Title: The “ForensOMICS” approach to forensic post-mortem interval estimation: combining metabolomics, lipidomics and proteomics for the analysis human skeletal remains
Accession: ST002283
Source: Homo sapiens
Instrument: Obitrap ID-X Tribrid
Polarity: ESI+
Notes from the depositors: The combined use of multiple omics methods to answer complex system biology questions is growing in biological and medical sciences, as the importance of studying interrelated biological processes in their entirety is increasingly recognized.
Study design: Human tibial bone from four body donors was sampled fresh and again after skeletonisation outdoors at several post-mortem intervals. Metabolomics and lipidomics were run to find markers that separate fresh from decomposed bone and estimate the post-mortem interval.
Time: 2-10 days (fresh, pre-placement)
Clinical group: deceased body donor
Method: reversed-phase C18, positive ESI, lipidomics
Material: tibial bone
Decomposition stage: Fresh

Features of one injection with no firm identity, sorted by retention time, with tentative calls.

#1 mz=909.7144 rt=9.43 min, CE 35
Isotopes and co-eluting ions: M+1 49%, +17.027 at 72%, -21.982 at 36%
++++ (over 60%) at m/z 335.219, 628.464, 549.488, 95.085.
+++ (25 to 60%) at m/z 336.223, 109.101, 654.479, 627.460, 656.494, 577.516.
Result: Ion formula probably C55H98NaO8+.
Fragment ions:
- 95.085 C7H11+
- 109.101 C8H13+
- 335.219 C18H32NaO4+
- 549.488 C35H65O4+
- 628.464 C37H65NaO6+•
- 654.479 C39H67NaO6+•
- 656.494 C39H69NaO6+•

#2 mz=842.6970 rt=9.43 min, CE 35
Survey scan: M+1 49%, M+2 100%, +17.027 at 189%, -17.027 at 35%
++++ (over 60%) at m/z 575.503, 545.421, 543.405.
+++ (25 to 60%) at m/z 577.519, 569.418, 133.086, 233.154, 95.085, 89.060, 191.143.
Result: Tentatively the lipid HexCer 43:2;O3 (C49H93NO9, [M+H]+). What was isolated is the M+2 isotope of that ion. (p = 0.63)

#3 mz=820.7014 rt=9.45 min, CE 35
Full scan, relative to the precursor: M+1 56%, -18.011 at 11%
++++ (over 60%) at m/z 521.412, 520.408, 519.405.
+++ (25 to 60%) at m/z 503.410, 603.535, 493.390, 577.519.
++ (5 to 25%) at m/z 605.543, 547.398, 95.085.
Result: Ion formula probably C50H94NO7+. Class: Glycerolipids. (p = 0.86).
Fragment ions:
- 95.085 C7H11+
- 493.390 C30H53O5+
- 503.410 C32H55O4+
- 519.405 C32H55O5+
- 577.519 C37H69O4+
- 603.535 C39H71O4+
